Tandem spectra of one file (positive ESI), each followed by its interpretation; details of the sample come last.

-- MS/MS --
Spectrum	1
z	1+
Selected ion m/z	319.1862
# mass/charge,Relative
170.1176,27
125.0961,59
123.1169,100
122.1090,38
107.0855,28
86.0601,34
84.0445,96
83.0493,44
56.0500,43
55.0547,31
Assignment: Likely formula C14H23NO6 ([M+NH4]+, ion C14H27N2O6+). This ion alone may not settle the call. Estimated probability 0.80. It comes off at 3.9 min.
Annotated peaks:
- 55.0547 C4H7+
- 56.0500 C3H6N+
- 83.0493 C5H7O+
- 84.0445 C4H6NO+
- 86.0601 C4H8NO+
- 107.0855 C8H11+
- 123.1169 C9H15+
- 125.0961 C8H13O+
- 170.1176 C9H16NO2+

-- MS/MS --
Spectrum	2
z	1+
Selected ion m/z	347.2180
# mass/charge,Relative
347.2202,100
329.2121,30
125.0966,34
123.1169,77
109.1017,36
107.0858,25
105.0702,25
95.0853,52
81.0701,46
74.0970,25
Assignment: Likely formula C19H32O4 ([M+Na]+, ion C19H32NaO4+). This scan alone may not settle the call. Estimated probability 0.75. It comes off at 3.9 min.
Annotated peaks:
- 81.0701 C6H9+
- 95.0853 C7H11+
- 105.0702 C8H9+
- 107.0858 C8H11+
- 109.1017 C8H13+
- 123.1169 C9H15+
- 125.0966 C8H13O+
- 347.2202 precursor

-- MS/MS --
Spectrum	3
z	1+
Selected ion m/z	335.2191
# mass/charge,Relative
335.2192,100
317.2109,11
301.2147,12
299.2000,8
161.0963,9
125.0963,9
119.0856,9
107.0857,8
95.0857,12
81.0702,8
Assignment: Ion formula probably C18H32NaO4+. Estimated probability 0.60. It comes off at 3.9 min.
Annotated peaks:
- 81.0702 C6H9+
- 95.0857 C7H11+
- 107.0857 C8H11+
- 119.0856 C9H11+
- 125.0963 C8H13O+
- 161.0963 C11H13O+
- 317.2109 C18H30NaO3+
- 335.2192 precursor

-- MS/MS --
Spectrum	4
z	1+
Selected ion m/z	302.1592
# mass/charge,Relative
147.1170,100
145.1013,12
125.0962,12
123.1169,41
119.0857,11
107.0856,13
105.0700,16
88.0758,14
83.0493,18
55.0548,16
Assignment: Ion formula probably C14H24NO6+. This scan alone may not settle the call. Estimated probability 0.75. It comes off at 3.9 min.
Annotated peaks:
- 55.0548 C4H7+
- 83.0493 C5H7O+
- 105.0700 C8H9+
- 107.0856 C8H11+
- 119.0857 C9H11+
- 123.1169 C9H15+
- 125.0962 C8H13O+
- 145.1013 C11H13+
- 147.1170 C11H15+

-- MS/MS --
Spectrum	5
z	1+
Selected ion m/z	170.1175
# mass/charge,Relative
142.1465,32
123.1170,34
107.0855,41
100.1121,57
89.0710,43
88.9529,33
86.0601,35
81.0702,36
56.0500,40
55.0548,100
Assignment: Likely formula C9H15NO2 ([M+H]+, ion C9H16NO2+). Estimated probability 0.81. It comes off at 3.9 min.
Annotated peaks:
- 55.0548 C4H7+
- 56.0500 C3H6N+
- 81.0702 C6H9+
- 86.0601 C4H8NO+
- 100.1121 C6H14N+
- 107.0855 C8H11+

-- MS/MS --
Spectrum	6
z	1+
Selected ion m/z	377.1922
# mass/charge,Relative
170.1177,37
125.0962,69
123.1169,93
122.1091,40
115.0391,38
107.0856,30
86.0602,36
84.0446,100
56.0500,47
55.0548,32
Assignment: Ion formula probably C19H30NaO6+. This scan alone may not settle the call. Estimated probability 0.78. It comes off at 3.9 min.
Annotated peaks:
- 55.0548 C4H7+
- 107.0856 C8H11+
- 115.0391 C5H7O3+
- 123.1169 C9H15+
- 125.0962 C8H13O+

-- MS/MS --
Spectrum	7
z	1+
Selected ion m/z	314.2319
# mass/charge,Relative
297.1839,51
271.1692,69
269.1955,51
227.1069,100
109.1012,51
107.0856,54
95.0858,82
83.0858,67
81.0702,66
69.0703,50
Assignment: Ion formula probably C17H32NO4+. Estimated probability 0.65. It comes off at 4.0 min.
Annotated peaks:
- 69.0703 C5H9+
- 81.0702 C6H9+
- 83.0858 C6H11+
- 95.0858 C7H11+
- 107.0856 C8H11+
- 109.1012 C8H13+

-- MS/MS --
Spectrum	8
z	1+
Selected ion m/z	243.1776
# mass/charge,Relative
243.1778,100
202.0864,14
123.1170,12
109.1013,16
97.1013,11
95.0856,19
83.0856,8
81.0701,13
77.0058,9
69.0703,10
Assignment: Likely formula C14H26OS ([M+H]+, ion C14H27OS+). This scan alone may not settle the call. Estimated probability 0.73. It comes off at 4.0 min.
Annotated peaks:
- 69.0703 C5H9+
- 77.0058 C2H5OS+
- 81.0701 C6H9+
- 83.0856 C6H11+
- 95.0856 C7H11+
- 97.1013 C7H13+
- 109.1013 C8H13+
- 123.1170 C9H15+
- 243.1778 precursor

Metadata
Source given for the study: environmental samples
Instrument: Q Exactive
Preparation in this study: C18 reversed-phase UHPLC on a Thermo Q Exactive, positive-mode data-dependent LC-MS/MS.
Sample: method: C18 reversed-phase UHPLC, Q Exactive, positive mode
Dataset: EMP 500 Metabolomics
Keywords: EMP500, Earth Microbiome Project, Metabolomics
